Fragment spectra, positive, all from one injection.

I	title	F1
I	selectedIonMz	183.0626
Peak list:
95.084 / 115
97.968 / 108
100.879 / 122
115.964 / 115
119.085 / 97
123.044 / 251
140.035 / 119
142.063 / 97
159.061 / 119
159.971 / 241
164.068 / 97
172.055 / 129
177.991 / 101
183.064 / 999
Ion formula C9H11O4+; adduct and structure open. A better scan would help confirm this. Retention 159 s.

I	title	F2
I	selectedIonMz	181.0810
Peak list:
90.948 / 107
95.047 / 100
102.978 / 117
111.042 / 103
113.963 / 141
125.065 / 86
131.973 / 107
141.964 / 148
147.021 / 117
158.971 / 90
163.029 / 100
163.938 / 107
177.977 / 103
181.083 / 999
Best ion formula, uncertain: C8H14NaO3+. This ion alone may not settle the call. Retention 100 s.

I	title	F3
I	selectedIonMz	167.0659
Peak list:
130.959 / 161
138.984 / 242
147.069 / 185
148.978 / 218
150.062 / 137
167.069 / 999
Best ion formula, uncertain: C7H12NaO3+. This ion alone may not settle the call. Retention 49 s.

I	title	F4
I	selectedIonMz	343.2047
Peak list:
137.098 / 80
143.099 / 74
163.079 / 101
165.054 / 120
183.099 / 999 <C8H16NaO3+ (loss of C8H16O3)>
184.109 / 110
184.135 / 107
185.109 / 74
201.076 / 67 <C7H14NaO5+ (loss of C9H18O)>
233.071 / 98
271.022 / 70
280.893 / 70
281.087 / 86
301.074 / 77
Ion formula C16H32NaO6+; adduct and structure open. A better scan would help confirm this. (p = 0.91). Retention 83 s.

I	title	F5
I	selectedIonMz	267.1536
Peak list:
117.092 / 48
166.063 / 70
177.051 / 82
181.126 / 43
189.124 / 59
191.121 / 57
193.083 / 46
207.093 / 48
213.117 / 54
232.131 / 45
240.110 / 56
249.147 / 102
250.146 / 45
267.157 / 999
Best ion formula, uncertain: C13H24NaO4+. A better scan would help confirm this. Retention 158 s.

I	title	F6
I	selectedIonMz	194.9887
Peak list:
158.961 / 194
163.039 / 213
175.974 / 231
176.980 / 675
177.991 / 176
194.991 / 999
Reads as inorganic or metal-containing ion. A better scan would help confirm this. (p = 0.73). Retention 101 s.

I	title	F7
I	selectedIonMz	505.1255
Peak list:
173.125 / 143
177.163 / 115
191.144 / 211 <C13H19O+>
195.173 / 163
209.152 / 342
210.153 / 115
225.018 / 131
268.154 / 115
285.057 / 131
301.107 / 119
313.066 / 119 <C15H14NaO6+ (loss of C7H12O6)>
371.145 / 159
393.072 / 123
505.133 / 999 <C22H26NaO12+ precursor>
Best ion formula, uncertain: C22H26NaO12+. This ion alone may not settle the call. (p = 0.61). Retention 175 s.

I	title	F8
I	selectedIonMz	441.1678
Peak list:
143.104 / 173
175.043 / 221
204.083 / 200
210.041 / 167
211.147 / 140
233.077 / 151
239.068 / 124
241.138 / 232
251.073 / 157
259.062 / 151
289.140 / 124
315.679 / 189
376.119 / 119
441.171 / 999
No annotation. Retention 140 s.

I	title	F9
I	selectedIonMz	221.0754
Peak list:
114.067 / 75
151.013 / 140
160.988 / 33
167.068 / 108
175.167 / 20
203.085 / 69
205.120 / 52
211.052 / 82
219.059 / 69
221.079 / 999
Ion formula C10H14NaO4+; adduct and structure open. This ion alone may not settle the call. Retention 135 s.

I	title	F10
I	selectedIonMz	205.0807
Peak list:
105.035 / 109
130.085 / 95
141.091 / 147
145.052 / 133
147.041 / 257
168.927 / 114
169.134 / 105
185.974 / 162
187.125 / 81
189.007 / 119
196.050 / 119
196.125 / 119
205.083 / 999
Best ion formula, uncertain: C10H14NaO3+. This ion alone may not settle the call. Retention 113 s.

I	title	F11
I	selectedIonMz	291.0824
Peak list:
123.045 / 352 <C7H7O2+ (loss of C8H8O4)>
137.059 / 50 <C8H9O2+ (loss of C7H6O4)>
139.039 / 999 <C7H7O3+ (loss of C8H8O3)>
140.042 / 143
151.040 / 53 <C8H7O3+ (loss of C7H8O3)>
161.062 / 62
163.036 / 49
165.055 / 270 <C9H9O3+ (loss of C6H6O3)>
166.059 / 74
169.051 / 55 <C8H9O4+ (loss of C7H6O2)>
189.053 / 60 <C11H9O3+ (loss of C4H6O3)>
207.063 / 80 <C11H11O4+ (loss of C4H4O2)>
273.076 / 60 <C15H13O5+ (loss of H2O)>
291.087 / 516 <C15H15O6+ precursor>
[M+H]+ of C15H14O6, probably epicatechin, Oc1cc(O)c2c(c1)OC(c1ccc(O)c(O)c1)C(O)C2. Class: Flavonoids. (p = 0.79). Retention 124 s.
Structure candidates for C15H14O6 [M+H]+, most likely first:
  epicatechin, Oc1cc(O)c2c(c1)OC(c1ccc(O)c(O)c1)C(O)C2 (79%)
  none of these (21%)

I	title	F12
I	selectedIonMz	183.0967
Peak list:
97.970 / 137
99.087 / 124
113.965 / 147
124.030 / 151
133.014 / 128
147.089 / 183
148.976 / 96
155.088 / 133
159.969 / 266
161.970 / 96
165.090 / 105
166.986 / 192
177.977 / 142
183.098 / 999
Best ion formula, uncertain: C8H16NaO3+. This ion alone may not settle the call. Much of the strong signal is not assigned to this ion. Retention 164 s.

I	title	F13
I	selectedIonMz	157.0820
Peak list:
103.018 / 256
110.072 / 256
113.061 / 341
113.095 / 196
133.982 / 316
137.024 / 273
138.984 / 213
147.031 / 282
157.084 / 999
Best ion formula, uncertain: C6H14NaO3+. A better scan would help confirm this. Retention 57 s.

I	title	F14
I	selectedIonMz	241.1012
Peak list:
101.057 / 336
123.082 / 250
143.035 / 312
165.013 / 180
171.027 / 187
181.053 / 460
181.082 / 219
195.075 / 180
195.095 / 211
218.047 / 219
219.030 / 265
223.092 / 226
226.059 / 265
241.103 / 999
Precursor loses H2O to 223.092, CH2O2 to 195.095, C2H4O2 to 181.082. Fragments with one fitting formula: 123.082 C8H11O+. Retention 105 s.

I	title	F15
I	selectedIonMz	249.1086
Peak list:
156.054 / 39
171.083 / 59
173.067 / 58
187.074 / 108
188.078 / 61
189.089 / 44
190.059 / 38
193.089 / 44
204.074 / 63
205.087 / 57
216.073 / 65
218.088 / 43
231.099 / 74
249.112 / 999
Precursor loses H2O to 231.099, C2H4O2 to 189.089. Retention 163 s.

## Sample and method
Acquired on: maXis
Method: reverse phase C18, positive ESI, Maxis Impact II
Run type: blank
Dataset: Lululemon clothes study
MassIVE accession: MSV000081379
